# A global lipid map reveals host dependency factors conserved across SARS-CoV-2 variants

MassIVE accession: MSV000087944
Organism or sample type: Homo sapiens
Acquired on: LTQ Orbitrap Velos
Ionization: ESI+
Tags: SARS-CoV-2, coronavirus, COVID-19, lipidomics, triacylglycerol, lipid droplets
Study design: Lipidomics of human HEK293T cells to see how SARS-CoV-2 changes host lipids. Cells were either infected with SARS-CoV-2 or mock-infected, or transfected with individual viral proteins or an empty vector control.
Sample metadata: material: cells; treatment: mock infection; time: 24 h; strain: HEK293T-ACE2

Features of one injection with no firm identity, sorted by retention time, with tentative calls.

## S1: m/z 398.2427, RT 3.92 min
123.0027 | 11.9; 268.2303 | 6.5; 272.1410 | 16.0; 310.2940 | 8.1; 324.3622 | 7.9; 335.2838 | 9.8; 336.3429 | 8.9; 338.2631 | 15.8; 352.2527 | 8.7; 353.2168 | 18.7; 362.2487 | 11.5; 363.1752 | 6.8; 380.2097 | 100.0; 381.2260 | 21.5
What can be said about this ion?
Best ion formula, uncertain: C21H33N3NaO3+. This ion alone may not settle the call. Estimated probability 0.61.

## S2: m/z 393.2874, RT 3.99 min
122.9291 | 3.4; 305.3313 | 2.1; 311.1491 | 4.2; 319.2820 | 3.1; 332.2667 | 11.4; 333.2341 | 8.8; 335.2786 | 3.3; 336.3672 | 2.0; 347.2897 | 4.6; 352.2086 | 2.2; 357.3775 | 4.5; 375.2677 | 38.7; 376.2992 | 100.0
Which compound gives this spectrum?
Best ion formula, uncertain: C21H37N4O3+. This scan alone may not settle the call. Much of the strong signal is not assigned to this ion.

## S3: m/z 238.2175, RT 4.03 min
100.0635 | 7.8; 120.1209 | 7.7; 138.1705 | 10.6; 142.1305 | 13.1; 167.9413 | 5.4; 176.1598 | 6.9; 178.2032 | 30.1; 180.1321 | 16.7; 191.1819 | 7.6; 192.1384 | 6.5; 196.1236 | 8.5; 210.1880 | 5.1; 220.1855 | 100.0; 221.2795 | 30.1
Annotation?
Ion formula C15H28NO+; adduct and structure open. This ion alone may not settle the call. Much of the strong signal is not assigned to this ion.

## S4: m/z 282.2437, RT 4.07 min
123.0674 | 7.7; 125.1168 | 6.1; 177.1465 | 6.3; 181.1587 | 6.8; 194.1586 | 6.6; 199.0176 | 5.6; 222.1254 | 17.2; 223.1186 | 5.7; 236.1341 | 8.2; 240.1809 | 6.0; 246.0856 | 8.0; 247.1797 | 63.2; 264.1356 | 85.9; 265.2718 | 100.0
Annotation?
Best ion formula, uncertain: C17H32NO2+. Much of the strong signal is not assigned to this ion.

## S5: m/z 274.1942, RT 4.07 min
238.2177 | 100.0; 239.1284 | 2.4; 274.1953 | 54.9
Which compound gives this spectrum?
Best ion formula, uncertain: C15H29ClNO+. This scan alone may not settle the call. Estimated probability 0.77.
Peaks:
  238.2177 = C15H28NO+ (loss of HCl)
  274.1953 = precursor

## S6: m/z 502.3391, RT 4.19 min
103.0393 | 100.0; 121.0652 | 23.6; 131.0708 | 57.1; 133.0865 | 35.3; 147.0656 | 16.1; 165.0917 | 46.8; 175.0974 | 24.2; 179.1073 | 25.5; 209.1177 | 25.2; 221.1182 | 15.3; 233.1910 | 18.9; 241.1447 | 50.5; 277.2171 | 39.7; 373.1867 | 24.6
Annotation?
[M+NH4]+ of C26H44O8; best candidate, uncertain: CC(C)(C)CC(C)(C)c1ccc(OCCOCCOCCOCCOCCOCC(=O)O)cc1. Estimated probability 0.57.
Peaks:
  103.0393 = C4H7O3+
  121.0652 = C8H9O+
  131.0708 = C6H11O3+
  133.0865 = C6H13O3+
  147.0656 = C6H11O4+
  165.0917 = C10H13O2+
  175.0974 = C8H15O4+
  179.1073 = C11H15O2+
  209.1177 = C12H17O3+
  221.1182 = C13H17O3+
  233.1910 = C16H25O+
  241.1447 = C13H21O4+
  277.2171 = C18H29O2+
  373.1867 = C18H29O8+ (loss of C8H19N)
Possible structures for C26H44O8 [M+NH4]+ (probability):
  CC(C)(C)CC(C)(C)c1ccc(OCCOCCOCCOCCOCCOCC(=O)O)cc1 (0.57)
  CCCCCCCCc1ccc(OCCOCCOCCOCCOCCOCC(=O)O)cc1 (0.12)
  CCCCCC(C)(C)c1ccc(OCCOCCOCCOCCOCCOCC(=O)O)cc1 (0.03)
  other (0.28)

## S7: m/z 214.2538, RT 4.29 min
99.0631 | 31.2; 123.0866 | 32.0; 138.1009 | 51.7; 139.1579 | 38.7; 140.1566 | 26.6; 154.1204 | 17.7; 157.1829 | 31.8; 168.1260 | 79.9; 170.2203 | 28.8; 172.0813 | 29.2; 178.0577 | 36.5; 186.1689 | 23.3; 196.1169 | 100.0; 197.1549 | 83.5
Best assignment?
Best ion formula, uncertain: C14H32N+. Much of the strong signal is not assigned to this ion.

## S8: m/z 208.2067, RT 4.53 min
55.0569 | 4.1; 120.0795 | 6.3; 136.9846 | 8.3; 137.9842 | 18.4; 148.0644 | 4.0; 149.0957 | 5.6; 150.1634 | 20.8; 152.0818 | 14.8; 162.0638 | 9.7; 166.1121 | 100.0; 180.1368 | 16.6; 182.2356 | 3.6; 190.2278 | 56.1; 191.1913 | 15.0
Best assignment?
Best ion formula, uncertain: C14H26N+. This scan alone may not settle the call. Much of the strong signal is not assigned to this ion.

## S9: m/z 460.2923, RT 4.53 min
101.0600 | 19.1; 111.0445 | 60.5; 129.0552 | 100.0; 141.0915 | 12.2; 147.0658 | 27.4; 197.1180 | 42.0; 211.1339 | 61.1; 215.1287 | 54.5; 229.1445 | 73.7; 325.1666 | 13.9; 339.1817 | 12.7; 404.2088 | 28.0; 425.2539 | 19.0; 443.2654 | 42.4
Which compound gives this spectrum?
Tentatively CC1(C)COC(=O)CCCCC(=O)OCCCCCCOC(=O)CCCCC(=O)OC1 or a related isomer (C23H38O8, [M+NH4]+). Estimated probability 0.51.
Peaks:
  101.0600 = C5H9O2+
  111.0445 = C6H7O2+
  129.0552 = C6H9O3+
  141.0915 = C8H13O2+
  147.0658 = C6H11O4+
  197.1180 = C11H17O3+
  211.1339 = C12H19O3+
  215.1287 = C11H19O4+
  229.1445 = C12H21O4+
  425.2539 = C23H37O7+ (loss of H2O + NH3)
  443.2654 = C23H39O8+ (loss of NH3)
Possible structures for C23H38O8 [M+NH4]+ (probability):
  CC1(C)COC(=O)CCCCC(=O)OCCCCCCOC(=O)CCCCC(=O)OC1 (0.28)
  CC1(C)CCOC(=O)CCCCC(=O)OCC(C)(C)COC(=O)CCCCC(=O)OC1 (in silico) (0.06)
  other (0.66)

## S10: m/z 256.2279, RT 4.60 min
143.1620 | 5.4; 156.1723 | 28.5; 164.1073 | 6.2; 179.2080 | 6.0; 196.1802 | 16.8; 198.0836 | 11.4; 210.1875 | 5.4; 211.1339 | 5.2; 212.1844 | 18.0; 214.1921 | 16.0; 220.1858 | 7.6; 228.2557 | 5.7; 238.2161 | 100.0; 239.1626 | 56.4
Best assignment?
Likely formula C15H29NO2 ([M+H]+, ion C15H30NO2+). Much of the strong signal is not assigned to this ion.

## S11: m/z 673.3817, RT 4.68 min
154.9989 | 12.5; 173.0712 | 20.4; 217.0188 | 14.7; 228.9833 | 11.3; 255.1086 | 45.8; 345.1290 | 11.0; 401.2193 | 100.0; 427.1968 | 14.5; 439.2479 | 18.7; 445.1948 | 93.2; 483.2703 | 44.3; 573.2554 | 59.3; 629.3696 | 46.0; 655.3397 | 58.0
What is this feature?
Best ion formula, uncertain: C34H57O13+. This ion alone may not settle the call. Estimated probability 0.74.
Peaks:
  217.0188 = C4H9O10+
  228.9833 = C4H5O11+
  255.1086 = C9H19O8+
  345.1290 = C26H17O+
  401.2193 = C20H33O8+
  427.1968 = C21H31O9+
  445.1948 = C17H33O13+
  573.2554 = C27H41O13+ (loss of C7H16)

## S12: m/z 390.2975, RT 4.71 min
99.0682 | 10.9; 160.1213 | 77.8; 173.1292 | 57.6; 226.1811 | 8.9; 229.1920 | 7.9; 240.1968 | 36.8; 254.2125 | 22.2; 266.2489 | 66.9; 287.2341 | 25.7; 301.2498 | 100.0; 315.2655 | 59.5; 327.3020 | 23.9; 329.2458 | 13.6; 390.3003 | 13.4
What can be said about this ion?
Neutral losses: C2H5NO2 to 315.2655. Tentative formulas, best first: C19H40N3O5+ 0.22.

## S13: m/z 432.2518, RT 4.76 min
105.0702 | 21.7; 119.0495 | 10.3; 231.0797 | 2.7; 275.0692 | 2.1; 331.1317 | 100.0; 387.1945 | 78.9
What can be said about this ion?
Neutral losses: C2H7N to 387.1945. By mass alone: 105.0702 C8H9+. Tentative formulas, best first: C21H39NO6P+ 0.41.

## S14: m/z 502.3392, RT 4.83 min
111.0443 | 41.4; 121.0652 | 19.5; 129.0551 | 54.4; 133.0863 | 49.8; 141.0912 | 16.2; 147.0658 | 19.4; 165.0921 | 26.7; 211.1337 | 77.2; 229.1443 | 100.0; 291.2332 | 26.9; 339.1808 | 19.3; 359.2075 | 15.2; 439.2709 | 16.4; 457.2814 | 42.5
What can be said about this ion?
Neutral losses: C2H7N to 457.2814. Tentative formulas, best first: C26H48NO8+ 0.50.

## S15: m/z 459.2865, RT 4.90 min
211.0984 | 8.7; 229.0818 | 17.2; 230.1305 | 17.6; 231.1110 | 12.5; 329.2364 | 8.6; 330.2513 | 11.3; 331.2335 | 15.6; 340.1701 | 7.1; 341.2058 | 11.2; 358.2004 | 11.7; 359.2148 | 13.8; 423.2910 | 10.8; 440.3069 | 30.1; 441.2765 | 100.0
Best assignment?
Best ion formula, uncertain: C26H39N2O5+. Estimated probability 0.59.
Peaks:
  211.0984 = C11H15O4+
  229.0818 = C9H13N2O5+
  230.1305 = C15H18O2+•
  358.2004 = C21H28NO4+ (loss of C5H11NO)
  359.2148 = C24H27N2O+ (loss of C2H12O4)
  441.2765 = C26H37N2O4+ (loss of H2O)

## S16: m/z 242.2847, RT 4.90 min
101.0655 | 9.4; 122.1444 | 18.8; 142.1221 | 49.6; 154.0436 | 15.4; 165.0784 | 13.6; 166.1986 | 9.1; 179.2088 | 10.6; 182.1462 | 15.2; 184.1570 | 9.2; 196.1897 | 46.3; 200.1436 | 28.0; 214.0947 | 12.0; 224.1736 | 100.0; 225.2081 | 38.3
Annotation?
Best ion formula, uncertain: C16H36N+. Much of the strong signal is not assigned to this ion.

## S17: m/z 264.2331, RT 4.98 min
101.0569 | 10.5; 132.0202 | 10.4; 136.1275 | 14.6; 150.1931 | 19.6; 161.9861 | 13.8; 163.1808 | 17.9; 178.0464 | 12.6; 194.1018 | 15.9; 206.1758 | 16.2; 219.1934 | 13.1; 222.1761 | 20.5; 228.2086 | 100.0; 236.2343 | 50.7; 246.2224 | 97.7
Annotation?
Best ion formula, uncertain: C17H30NO+.

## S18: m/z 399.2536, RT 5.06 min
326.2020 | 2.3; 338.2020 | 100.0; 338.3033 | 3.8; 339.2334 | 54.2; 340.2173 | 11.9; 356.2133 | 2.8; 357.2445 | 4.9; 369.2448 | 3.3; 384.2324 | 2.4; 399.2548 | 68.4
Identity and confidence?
Neutral losses: C2H4O2 to 339.2334. Tentative formulas, best first: C17H39N2O6S+ 0.09.

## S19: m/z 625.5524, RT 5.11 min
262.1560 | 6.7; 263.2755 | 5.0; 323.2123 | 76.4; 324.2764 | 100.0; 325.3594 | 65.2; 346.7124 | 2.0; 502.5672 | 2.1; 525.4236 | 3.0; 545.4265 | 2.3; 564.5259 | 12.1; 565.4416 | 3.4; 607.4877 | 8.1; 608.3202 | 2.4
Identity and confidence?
Tentative formulas, best first: C37H73N2O5+ 0.37.

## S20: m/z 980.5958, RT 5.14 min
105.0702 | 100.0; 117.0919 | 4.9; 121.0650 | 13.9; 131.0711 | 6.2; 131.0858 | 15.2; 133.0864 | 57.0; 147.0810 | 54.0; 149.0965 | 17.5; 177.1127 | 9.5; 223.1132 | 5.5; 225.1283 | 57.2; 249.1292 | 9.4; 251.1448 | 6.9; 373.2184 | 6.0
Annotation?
By mass alone: 131.0858 C10H11+, 131.0711 C6H11O3+, 105.0702 C8H9+.

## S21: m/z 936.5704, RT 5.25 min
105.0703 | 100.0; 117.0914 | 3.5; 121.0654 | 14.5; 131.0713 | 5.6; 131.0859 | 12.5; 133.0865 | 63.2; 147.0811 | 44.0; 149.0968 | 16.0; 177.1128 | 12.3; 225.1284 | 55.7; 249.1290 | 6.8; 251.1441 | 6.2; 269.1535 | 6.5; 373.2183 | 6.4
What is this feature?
By mass alone: 131.0859 C10H11+, 131.0713 C6H11O3+, 105.0703 C8H9+.

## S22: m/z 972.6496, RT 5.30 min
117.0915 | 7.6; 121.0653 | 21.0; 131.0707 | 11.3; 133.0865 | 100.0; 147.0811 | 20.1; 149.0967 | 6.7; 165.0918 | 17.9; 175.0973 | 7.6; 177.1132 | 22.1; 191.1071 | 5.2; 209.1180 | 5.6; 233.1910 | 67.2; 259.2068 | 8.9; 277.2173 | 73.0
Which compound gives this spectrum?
Likely formula C48H90O18 ([M+NH4]+, ion C48H94NO18+). Estimated probability 0.71.
Peaks:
  117.0915 = C6H13O2+
  121.0653 = C8H9O+
  131.0707 = C6H11O3+
  133.0865 = C6H13O3+
  147.0811 = C10H11O+
  149.0967 = C10H13O+
  165.0918 = C10H13O2+
  175.0973 = C8H15O4+
  177.1132 = C8H17O4+
  191.1071 = C12H15O2+
  209.1180 = C12H17O3+
  233.1910 = C16H25O+
  259.2068 = C18H27O+
  277.2173 = C18H29O2+
Possible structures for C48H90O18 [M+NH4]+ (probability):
  CC(C)(C)CC(C)(C)c1ccc(OCCOCCOCCOCCOCCOCCOCCOCCOCCOCCOCCOCCOCCOCCOCCOCCOCCO)cc1 (0.20)
  CCCCCCCCc1ccc(OCCOCCOCCOCCOCCOCCOCCOCCOCCOCCOCCOCCOCCOCCOCCOCCOCCO)cc1 (0.18)
  other (0.62)

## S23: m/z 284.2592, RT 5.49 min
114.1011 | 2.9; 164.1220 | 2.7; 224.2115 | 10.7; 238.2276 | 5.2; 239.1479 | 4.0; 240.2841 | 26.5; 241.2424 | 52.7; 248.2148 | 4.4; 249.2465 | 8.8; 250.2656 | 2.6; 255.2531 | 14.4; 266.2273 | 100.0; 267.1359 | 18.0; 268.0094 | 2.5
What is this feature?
Ion formula C17H34NO2+; adduct and structure open. Much of the strong signal is not assigned to this ion.

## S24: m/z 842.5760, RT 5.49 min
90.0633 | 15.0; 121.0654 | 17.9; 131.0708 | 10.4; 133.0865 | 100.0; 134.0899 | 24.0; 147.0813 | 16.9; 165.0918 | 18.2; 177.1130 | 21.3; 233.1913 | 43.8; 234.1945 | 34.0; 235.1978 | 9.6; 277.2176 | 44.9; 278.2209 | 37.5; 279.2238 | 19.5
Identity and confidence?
Likely formula C42H78O15 ([M+NH4]+, ion C42H82NO15+). The selected precursor is its M+2 isotope peak. Estimated probability 0.74.

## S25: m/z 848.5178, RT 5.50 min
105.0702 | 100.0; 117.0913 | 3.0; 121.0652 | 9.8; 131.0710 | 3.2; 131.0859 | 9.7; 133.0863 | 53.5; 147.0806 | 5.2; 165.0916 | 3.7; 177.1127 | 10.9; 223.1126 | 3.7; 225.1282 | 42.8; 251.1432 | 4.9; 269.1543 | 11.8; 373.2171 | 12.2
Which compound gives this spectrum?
Best ion formula, uncertain: C46H74NO13+. Estimated probability 0.56.
Peaks:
  105.0702 = C8H9+
  121.0652 = C8H9O+
  131.0859 = C10H11+
  147.0806 = C10H11O+
  225.1282 = C16H17O+
  251.1432 = C18H19O+
  269.1543 = C18H21O2+
  373.2171 = C26H29O2+

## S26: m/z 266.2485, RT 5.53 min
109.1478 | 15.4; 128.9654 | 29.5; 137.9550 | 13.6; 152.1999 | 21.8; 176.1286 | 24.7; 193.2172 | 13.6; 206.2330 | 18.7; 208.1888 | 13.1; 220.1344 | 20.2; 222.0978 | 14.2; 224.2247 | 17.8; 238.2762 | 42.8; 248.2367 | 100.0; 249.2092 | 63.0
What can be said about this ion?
Ion formula C17H32NO+; adduct and structure open. Much of the strong signal is not assigned to this ion.

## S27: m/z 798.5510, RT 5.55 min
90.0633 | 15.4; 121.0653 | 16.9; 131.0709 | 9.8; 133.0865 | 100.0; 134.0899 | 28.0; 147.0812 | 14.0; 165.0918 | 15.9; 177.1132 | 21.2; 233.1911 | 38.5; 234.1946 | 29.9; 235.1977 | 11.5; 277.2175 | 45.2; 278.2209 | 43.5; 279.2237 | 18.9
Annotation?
Likely formula C40H74O14 ([M+NH4]+, ion C40H78NO14+). The selected precursor is its M+2 isotope peak. Estimated probability 0.73.

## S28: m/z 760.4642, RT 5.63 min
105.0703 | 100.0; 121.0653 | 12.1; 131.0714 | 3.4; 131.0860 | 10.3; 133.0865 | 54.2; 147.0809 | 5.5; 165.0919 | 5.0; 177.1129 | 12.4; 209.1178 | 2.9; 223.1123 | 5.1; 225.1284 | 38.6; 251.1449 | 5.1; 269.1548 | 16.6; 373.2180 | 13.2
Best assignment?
By mass alone: 131.0860 C10H11+, 105.0703 C8H9+.

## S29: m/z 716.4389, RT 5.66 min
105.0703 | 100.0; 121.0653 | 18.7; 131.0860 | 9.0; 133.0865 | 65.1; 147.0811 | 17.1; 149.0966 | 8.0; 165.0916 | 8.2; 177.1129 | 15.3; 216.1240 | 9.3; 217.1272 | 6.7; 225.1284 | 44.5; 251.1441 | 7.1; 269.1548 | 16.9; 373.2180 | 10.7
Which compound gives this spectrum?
By mass alone: 131.0860 C10H11+, 105.0703 C8H9+. Tentative formulas, best first: C40H62NO10+ 0.16.
